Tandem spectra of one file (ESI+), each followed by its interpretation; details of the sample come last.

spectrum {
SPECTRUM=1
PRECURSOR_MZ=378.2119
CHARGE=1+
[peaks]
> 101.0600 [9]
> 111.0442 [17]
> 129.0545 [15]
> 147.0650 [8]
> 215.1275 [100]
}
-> Ion C17H32NO8+, likely [M+NH4]+ of C17H28O8; structure open. Likely class: Carboxylic acids and derivatives. tR 435 s.
Possible structures for C17H28O8 [M+NH4]+ (probability): CC(C)(COC(=O)CCCCC(=O)O)COC(=O)CCCCC(=O)O (30%); 6-[5-(5-carboxypentanoyloxy)pentoxy]-6-oxohexanoic acid, O=C(O)CCCCC(=O)OCCCCCOC(=O)CCCCC(=O)O (10%); 6-[3-(5-carboxypentanoyloxy)pentoxy]-6-oxohexanoic acid, CCC(CCOC(=O)CCCCC(=O)O)OC(=O)CCCCC(=O)O (7%); 6-[4-(5-carboxypentanoyloxy)pentoxy]-6-oxohexanoic acid, CC(CCCOC(=O)CCCCC(=O)O)OC(=O)CCCCC(=O)O (4%); other (49%)
Peak assignments: 215.1275 C11H19O4+ loss of C6H13NO4; 147.0650 C6H11O4+; 129.0545 C6H9O3+; 111.0442 C6H7O2+; 101.0600 C5H9O2+

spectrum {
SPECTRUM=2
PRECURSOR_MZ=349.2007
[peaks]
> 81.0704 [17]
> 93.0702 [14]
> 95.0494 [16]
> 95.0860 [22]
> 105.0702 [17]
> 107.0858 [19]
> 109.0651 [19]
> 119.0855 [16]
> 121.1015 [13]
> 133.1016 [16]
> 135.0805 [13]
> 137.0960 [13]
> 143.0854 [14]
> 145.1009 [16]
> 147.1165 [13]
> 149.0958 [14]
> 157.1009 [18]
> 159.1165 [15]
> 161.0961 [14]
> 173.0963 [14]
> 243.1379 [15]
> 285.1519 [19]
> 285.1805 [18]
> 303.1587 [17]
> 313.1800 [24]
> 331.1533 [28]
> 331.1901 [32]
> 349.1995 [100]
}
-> Ion C20H29O5+, likely [M+H]+ of C20H28O5; structure open. tR 402 s.
Peak assignments: 349.1995 precursor; 331.1901 C20H27O4+ loss of H2O; 313.1800 C20H25O3+ loss of 2 H2O; 303.1587 C18H23O4+ loss of C2H6O; 243.1379 C16H19O2+ loss of C4H10O3; 173.0963 C12H13O+ loss of C8H16O4; 161.0961 C11H13O+ loss of C9H16O4; 159.1165 C12H15+ loss of C8H14O5; 157.1009 C12H13+ loss of C8H16O5; 149.0958 C10H13O+; 147.1165 C11H15+; 145.1009 C11H13+; 143.0854 C11H11+; 137.0960 C9H13O+; 135.0805 C9H11O+; 133.1016 C10H13+; 121.1015 C9H13+; 119.0855 C9H11+; 109.0651 C7H9O+; 107.0858 C8H11+; 105.0702 C8H9+; 95.0860 C7H11+; 95.0494 C6H7O+; 93.0702 C7H9+; 81.0704 C6H9+

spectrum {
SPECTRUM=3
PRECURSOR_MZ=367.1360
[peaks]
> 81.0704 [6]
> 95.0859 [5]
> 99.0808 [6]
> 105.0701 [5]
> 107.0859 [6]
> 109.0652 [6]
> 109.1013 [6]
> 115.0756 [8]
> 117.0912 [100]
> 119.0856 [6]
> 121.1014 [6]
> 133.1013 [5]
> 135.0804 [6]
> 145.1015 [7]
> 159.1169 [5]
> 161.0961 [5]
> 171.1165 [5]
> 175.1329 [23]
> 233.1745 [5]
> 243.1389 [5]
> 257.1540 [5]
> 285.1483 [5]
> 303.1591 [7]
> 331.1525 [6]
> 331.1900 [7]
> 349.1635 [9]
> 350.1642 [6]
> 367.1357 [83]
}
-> Best ion formula, uncertain: C16H24NaO8+. This ion alone may not settle the call. tR 376 s.
Peak assignments: 367.1357 precursor; 175.1329 C9H19O3+ loss of C7H5NaO5; 171.1165 C13H15+ loss of C3H9NaO8; 161.0961 C11H13O+; 159.1169 C12H15+; 145.1015 C11H13+; 135.0804 C9H11O+; 133.1013 C10H13+; 121.1014 C9H13+; 119.0856 C9H11+; 117.0912 C6H13O2+; 115.0756 C6H11O2+; 109.1013 C8H13+; 109.0652 C7H9O+; 107.0859 C8H11+; 105.0701 C8H9+; 99.0808 C6H11O+; 95.0859 C7H11+; 81.0704 C6H9+

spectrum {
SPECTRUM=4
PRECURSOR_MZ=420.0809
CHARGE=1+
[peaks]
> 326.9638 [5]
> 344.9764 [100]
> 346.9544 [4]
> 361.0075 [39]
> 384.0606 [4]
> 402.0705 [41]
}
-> Losses from the precursor: H2O to 402.0705, C3H9N to 361.0075. tR 383 s.

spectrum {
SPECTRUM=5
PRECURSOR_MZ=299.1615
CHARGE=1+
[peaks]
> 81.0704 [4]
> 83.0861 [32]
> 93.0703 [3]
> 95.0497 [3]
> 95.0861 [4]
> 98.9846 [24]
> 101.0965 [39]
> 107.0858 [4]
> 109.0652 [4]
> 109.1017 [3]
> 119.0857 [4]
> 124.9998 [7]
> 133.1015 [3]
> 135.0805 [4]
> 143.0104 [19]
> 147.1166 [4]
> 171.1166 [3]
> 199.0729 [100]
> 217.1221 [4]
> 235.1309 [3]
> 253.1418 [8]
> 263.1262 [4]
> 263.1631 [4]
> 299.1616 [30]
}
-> Tentatively Bis(2-butoxyethyl) hydrogen phosphate, CCCCOCCOP(=O)(O)OCCOCCCC (C12H27O6P, [M+H]+). Likely class: Organic phosphoric acids and derivatives. tR 369 s.
Possible structures for C12H27O6P [M+H]+ (probability): Bis(2-butoxyethyl) hydrogen phosphate, CCCCOCCOP(=O)(O)OCCOCCCC (60%); other (40%)
Peak assignments: 299.1616 precursor; 199.0729 C6H16O5P+ loss of C6H12O; 147.1166 C11H15+ loss of CH13O6P; 143.0104 C2H8O5P+ loss of C10H20O; 124.9998 C2H6O4P+ loss of C10H22O2; 119.0857 C9H11+ loss of C3H17O6P; 107.0858 C8H11+ loss of C4H17O6P; 101.0965 C6H13O+ loss of C6H15O5P; 98.9846 H4O4P+; 83.0861 C6H11+; 81.0704 C6H9+

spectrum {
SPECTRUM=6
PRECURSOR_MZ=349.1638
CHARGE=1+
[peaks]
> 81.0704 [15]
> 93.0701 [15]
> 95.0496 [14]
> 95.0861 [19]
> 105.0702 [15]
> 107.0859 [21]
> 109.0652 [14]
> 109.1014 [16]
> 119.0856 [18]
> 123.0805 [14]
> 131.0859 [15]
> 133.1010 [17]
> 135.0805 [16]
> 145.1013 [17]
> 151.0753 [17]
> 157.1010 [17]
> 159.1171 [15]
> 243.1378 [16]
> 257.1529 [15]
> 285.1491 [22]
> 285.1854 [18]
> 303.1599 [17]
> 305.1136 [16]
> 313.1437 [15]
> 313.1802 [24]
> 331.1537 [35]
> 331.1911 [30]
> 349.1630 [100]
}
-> Ion C19H25O6+, likely [M+H]+ of C19H24O6; structure open. tR 391 s.
Peak assignments: 349.1630 precursor; 331.1537 C19H23O5+ loss of H2O; 313.1437 C19H21O4+ loss of 2 H2O; 303.1599 C18H23O4+ loss of CH2O2; 285.1491 C18H21O3+ loss of CH2O2 + H2O; 257.1529 C17H21O2+ loss of C2H4O4; 243.1378 C16H19O2+ loss of C3H6O4; 159.1171 C12H15+ loss of C7H10O6; 157.1010 C12H13+ loss of C7H12O6; 151.0753 C9H11O2+ loss of C10H14O4; 145.1013 C11H13+; 135.0805 C9H11O+; 133.1010 C10H13+; 131.0859 C10H11+; 123.0805 C8H11O+; 119.0856 C9H11+; 109.1014 C8H13+; 109.0652 C7H9O+; 107.0859 C8H11+; 105.0702 C8H9+; 95.0861 C7H11+; 95.0496 C6H7O+; 93.0701 C7H9+; 81.0704 C6H9+

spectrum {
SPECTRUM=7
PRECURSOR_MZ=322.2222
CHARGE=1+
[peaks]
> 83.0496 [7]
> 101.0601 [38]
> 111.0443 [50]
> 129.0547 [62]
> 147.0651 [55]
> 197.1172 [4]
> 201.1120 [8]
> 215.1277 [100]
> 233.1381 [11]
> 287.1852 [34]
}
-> Ion C15H32NO6+, likely [M+NH4]+ of C15H28O6; structure open. Likely class: Fatty Acyls. tR 387 s.
Peak assignments: 287.1852 C15H27O5+ loss of H2O + NH3; 233.1381 C11H21O5+ loss of C4H11NO; 147.0651 C6H11O4+ loss of C9H21NO2; 129.0547 C6H9O3+ loss of C9H23NO3; 111.0443 C6H7O2+; 101.0601 C5H9O2+; 83.0496 C5H7O+

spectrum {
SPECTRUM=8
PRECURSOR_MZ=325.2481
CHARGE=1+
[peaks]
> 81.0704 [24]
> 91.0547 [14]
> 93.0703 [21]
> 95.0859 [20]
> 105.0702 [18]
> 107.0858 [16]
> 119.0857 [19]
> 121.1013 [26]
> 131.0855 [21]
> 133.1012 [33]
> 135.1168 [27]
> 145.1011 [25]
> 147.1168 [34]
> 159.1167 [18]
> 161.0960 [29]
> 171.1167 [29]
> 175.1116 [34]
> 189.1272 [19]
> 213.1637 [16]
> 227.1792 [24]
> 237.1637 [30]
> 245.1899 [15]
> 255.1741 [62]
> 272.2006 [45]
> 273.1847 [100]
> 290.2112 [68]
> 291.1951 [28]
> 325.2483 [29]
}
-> Ion C18H33N2O3+, likely [M+H]+ of C18H32N2O3; structure open. A better scan would help confirm this. tR 416 s.
Peak assignments: 325.2483 precursor; 290.2112 C18H28NO2+ loss of H2O + NH3; 272.2006 C18H26NO+ loss of 2 H2O + NH3; 245.1899 C17H25O+ loss of CH8N2O2; 227.1792 C17H23+ loss of CH10N2O3; 213.1637 C16H21+ loss of C2H12N2O3; 175.1116 C12H15O+ loss of C6H18N2O2; 171.1167 C13H15+ loss of C5H18N2O3; 161.0960 C11H13O+ loss of C7H20N2O2; 159.1167 C12H15+ loss of C6H18N2O3; 147.1168 C11H15+ loss of C7H18N2O3; 145.1011 C11H13+ loss of C7H20N2O3; 135.1168 C10H15+ loss of C8H18N2O3; 133.1012 C10H13+ loss of C8H20N2O3; 131.0855 C10H11+ loss of C8H22N2O3; 121.1013 C9H13+; 119.0857 C9H11+; 107.0858 C8H11+; 105.0702 C8H9+; 95.0859 C7H11+; 93.0703 C7H9+; 91.0547 C7H7+; 81.0704 C6H9+

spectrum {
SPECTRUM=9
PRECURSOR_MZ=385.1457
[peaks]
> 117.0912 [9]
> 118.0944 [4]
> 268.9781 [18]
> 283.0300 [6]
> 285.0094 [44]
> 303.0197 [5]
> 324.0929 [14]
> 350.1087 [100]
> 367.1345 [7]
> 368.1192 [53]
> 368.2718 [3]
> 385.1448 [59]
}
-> Losses from the precursor: NH3 to 368.1192, H2O + NH3 to 350.1087. By mass alone: 117.0912 C6H13O2+. tR 375 s.

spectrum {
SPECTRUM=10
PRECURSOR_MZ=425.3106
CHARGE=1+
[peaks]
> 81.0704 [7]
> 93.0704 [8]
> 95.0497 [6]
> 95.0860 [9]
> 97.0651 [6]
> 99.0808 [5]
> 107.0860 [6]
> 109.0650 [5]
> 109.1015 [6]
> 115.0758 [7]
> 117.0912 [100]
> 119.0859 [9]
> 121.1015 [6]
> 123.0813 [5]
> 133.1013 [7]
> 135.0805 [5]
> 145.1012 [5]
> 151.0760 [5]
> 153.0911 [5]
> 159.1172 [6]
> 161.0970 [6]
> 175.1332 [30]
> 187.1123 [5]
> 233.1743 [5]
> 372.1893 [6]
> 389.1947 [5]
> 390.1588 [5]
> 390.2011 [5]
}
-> Likely PPG (7), CC(O)COC(C)COC(C)COC(C)COC(C)COC(C)COC(C)CO or a close isomer (C21H44O8, [M+H]+). Likely class: Organooxygen compounds. tR 422 s.
Possible structures for C21H44O8 [M+H]+ (probability): PPG (7), CC(O)COC(C)COC(C)COC(C)COC(C)COC(C)COC(C)CO (29%); CC(O)COCC(C)OCC(C)OCC(C)OCC(C)OCC(C)OCC(C)O (5%); OCCCOCCCOCCCOCCCOCCCOCCCOCCCO (4%); other (62%)
Peak assignments: 233.1743 C12H25O4+ loss of C9H20O4; 187.1123 C13H15O+; 175.1332 C9H19O3+; 161.0970 C11H13O+; 159.1172 C12H15+; 153.0911 C9H13O2+; 151.0760 C9H11O2+; 145.1012 C11H13+; 135.0805 C9H11O+; 133.1013 C10H13+; 123.0813 C8H11O+; 121.1015 C9H13+; 119.0859 C9H11+; 117.0912 C6H13O2+; 115.0758 C6H11O2+; 109.1015 C8H13+; 109.0650 C7H9O+; 107.0860 C8H11+; 99.0808 C6H11O+; 97.0651 C6H9O+; 95.0860 C7H11+; 95.0497 C6H7O+; 93.0704 C7H9+; 81.0704 C6H9+

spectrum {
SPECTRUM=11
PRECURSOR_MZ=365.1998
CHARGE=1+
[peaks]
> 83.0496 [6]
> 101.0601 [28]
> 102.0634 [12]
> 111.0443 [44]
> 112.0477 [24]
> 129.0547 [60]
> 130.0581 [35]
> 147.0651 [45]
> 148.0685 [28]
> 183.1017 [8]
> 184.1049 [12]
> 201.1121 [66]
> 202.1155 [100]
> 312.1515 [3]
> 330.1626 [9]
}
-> By mass alone: 147.0651 C6H11O4+, 129.0547 C6H9O3+, 111.0443 C6H7O2+, 101.0601 C5H9O2+, 83.0496 C5H7O+. tR 392 s.

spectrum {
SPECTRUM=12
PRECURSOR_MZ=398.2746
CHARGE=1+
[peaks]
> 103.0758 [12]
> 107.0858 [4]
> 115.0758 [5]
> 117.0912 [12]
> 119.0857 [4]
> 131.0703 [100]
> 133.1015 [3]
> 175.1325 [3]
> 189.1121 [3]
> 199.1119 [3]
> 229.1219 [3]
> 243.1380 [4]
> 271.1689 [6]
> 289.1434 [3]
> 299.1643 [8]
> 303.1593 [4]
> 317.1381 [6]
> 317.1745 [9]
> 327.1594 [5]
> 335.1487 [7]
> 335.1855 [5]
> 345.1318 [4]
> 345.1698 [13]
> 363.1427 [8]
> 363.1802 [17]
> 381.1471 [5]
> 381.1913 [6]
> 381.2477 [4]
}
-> Ion C18H40NO8+, likely [M+NH4]+ of C18H36O8; structure open. tR 384 s.
Possible structures for C18H36O8 [M+NH4]+ (probability): CC(O)COC(C)COC(C)COC(C)COC(C)COC(C)C(=O)O (in silico) (13%); CC(O)COC(C)COC(C)COC(C)C(=O)OC(C)COC(C)CO (4%); other (83%)
Peak assignments: 131.0703 C6H11O3+; 119.0857 C9H11+; 117.0912 C6H13O2+; 115.0758 C6H11O2+; 103.0758 C5H11O2+

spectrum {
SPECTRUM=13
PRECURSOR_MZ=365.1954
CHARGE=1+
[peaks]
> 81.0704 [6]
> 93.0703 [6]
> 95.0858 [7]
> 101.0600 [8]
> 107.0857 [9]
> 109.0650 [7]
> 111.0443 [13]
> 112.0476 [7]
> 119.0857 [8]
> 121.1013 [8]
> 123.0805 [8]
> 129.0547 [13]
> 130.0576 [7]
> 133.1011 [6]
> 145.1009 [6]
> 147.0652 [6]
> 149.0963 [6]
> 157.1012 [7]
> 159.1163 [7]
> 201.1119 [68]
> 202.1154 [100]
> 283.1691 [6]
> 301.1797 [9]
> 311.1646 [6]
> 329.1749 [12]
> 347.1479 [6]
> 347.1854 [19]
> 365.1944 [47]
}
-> Ion C20H29O6+, likely [M+H]+ of C20H28O6; structure open. tR 401 s.
Peak assignments: 365.1944 precursor; 347.1854 C20H27O5+ loss of H2O; 329.1749 C20H25O4+ loss of 2 H2O; 311.1646 C20H23O3+ loss of 3 H2O; 301.1797 C19H25O3+ loss of CH2O2 + H2O; 283.1691 C19H23O2+ loss of CH6O4; 201.1119 C10H17O4+ loss of C10H12O2; 159.1163 C12H15+; 157.1012 C12H13+; 149.0963 C10H13O+; 147.0652 C6H11O4+; 145.1009 C11H13+; 133.1011 C10H13+; 129.0547 C6H9O3+; 123.0805 C8H11O+; 121.1013 C9H13+; 119.0857 C9H11+; 111.0443 C6H7O2+; 109.0650 C7H9O+; 107.0857 C8H11+; 101.0600 C5H9O2+; 95.0858 C7H11+; 93.0703 C7H9+; 81.0704 C6H9+

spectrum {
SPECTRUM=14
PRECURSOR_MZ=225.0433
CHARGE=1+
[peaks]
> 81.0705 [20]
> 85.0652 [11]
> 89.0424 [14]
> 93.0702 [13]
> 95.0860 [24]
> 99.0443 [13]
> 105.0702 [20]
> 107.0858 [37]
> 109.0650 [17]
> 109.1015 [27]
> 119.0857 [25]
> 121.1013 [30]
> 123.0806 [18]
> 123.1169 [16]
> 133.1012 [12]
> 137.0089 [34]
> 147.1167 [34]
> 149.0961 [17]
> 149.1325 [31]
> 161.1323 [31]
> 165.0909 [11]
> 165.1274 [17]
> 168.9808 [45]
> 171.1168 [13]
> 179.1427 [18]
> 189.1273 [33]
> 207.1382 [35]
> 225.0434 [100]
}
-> Losses from the precursor: C4H8 to 168.9808. By mass alone: 109.0650 C7H9O+, 105.0702 C8H9+, 99.0443 C5H7O2+, 93.0702 C7H9+, 85.0652 C5H9O+, 81.0705 C6H9+. tR 432 s.

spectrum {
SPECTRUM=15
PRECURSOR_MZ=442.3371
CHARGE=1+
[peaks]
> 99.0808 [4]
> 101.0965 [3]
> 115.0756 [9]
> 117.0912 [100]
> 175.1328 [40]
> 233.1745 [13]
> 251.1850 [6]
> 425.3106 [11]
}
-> Likely PPG (7), CC(O)COC(C)COC(C)COC(C)COC(C)COC(C)COC(C)CO (C21H44O8, [M+NH4]+). Likely class: Organooxygen compounds. tR 423 s.
Possible structures for C21H44O8 [M+NH4]+ (probability): PPG (7), CC(O)COC(C)COC(C)COC(C)COC(C)COC(C)COC(C)CO (76%); CC(O)COCC(C)OCC(C)OCC(C)OCC(C)OCC(C)OCC(C)O (4%); other (20%)
Peak assignments: 425.3106 C21H45O8+ loss of NH3; 251.1850 C12H27O5+ loss of C9H21NO3; 233.1745 C12H25O4+; 175.1328 C9H19O3+; 117.0912 C6H13O2+; 115.0756 C6H11O2+

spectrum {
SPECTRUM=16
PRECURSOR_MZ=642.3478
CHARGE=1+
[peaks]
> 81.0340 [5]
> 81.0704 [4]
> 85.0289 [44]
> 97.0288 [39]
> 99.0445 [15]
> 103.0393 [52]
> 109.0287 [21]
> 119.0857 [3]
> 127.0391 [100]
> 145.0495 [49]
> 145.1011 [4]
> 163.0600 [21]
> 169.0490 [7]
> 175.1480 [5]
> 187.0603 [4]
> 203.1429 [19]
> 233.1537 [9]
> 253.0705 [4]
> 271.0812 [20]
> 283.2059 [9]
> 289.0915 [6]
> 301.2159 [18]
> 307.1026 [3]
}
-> [M+NH4]+ of C32H48O12; a weak lead is CC1=CCOC(=O)CC(C)(O)CC(=O)OCC2OC(OC(=O)C3=CCCC4C3(C)CCC(C)C4(C)C(O)C1)C(O)C(O)C2O or something close to it. tR 434 s.
Possible structures for C32H48O12 [M+NH4]+ (probability): CC1=CCOC(=O)CC(C)(O)CC(=O)OCC2OC(OC(=O)C3=CCCC4C3(C)CCC(C)C4(C)C(O)C1)C(O)C(O)C2O (29%); other (71%)
Peak assignments: 301.2159 C20H29O2+; 289.0915 C12H17O8+; 283.2059 C20H27O+; 271.0812 C12H15O7+; 253.0705 C12H13O6+; 233.1537 C15H21O2+; 203.1429 C14H19O+; 187.0603 C8H11O5+; 175.1480 C13H19+; 169.0490 C8H9O4+; 163.0600 C6H11O5+; 145.0495 C6H9O4+; 127.0391 C6H7O3+; 109.0287 C6H5O2+; 103.0393 C4H7O3+; 99.0445 C5H7O2+; 97.0288 C5H5O2+; 85.0289 C4H5O2+; 81.0704 C6H9+; 81.0340 C5H5O+

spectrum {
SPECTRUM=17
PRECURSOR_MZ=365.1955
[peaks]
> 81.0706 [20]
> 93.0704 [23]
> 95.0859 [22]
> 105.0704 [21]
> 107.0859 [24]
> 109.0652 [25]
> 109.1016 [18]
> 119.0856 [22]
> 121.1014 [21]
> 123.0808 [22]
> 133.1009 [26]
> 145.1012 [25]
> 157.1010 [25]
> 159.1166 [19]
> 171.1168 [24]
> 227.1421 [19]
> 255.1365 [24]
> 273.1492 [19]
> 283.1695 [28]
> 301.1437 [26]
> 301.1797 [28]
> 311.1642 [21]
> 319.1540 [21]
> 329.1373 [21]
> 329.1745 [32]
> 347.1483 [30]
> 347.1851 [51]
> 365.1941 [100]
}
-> Ion C20H29O6+, likely [M+H]+ of C20H28O6; structure open. tR 379 s.
Peak assignments: 365.1941 precursor; 347.1851 C20H27O5+ loss of H2O; 329.1745 C20H25O4+ loss of 2 H2O; 319.1540 C18H23O5+ loss of C2H6O; 311.1642 C20H23O3+ loss of 3 H2O; 301.1797 C19H25O3+ loss of CH2O2 + H2O; 301.1437 C18H21O4+ loss of C2H8O2; 283.1695 C19H23O2+ loss of CH6O4; 273.1492 C17H21O3+ loss of C3H8O3; 171.1168 C13H15+ loss of C7H14O6; 159.1166 C12H15+; 157.1010 C12H13+; 145.1012 C11H13+; 133.1009 C10H13+; 123.0808 C8H11O+; 121.1014 C9H13+; 119.0856 C9H11+; 109.1016 C8H13+; 109.0652 C7H9O+; 107.0859 C8H11+; 105.0704 C8H9+; 95.0859 C7H11+; 93.0704 C7H9+; 81.0706 C6H9+

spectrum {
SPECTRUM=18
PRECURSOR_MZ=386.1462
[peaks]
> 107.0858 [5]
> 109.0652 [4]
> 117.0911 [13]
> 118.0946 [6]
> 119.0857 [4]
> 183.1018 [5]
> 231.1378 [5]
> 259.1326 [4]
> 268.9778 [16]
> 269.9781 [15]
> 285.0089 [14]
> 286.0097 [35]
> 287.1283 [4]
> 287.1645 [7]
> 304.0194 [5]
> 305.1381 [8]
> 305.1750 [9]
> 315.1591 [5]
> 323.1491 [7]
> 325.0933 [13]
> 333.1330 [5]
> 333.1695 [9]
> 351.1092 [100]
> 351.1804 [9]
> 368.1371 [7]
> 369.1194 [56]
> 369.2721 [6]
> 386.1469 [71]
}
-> Losses from the precursor: NH3 to 369.1194, H2O + NH3 to 351.1092. By mass alone: 117.0911 C6H13O2+. tR 377 s.

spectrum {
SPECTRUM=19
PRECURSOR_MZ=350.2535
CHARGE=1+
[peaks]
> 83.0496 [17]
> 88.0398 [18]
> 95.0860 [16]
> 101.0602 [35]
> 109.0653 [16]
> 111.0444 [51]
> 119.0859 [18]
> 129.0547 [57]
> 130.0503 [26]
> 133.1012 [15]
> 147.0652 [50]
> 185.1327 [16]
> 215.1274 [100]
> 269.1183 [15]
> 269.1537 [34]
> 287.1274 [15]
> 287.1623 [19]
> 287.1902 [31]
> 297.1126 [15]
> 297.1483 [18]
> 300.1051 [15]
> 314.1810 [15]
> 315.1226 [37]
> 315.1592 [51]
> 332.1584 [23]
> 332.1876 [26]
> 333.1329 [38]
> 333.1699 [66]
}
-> The ion is C17H36NO6+. A better scan would help confirm this. tR 386 s.

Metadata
Source given for the study: environmental samples
MS platform: Q Exactive
Setting: nearshore
Material: seawater dissolved organic matter
Depth (m): 10
Method: C18 reverse phase, Q Exactive
Extract: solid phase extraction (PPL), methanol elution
Dataset: DOM samples from Aruba 2019
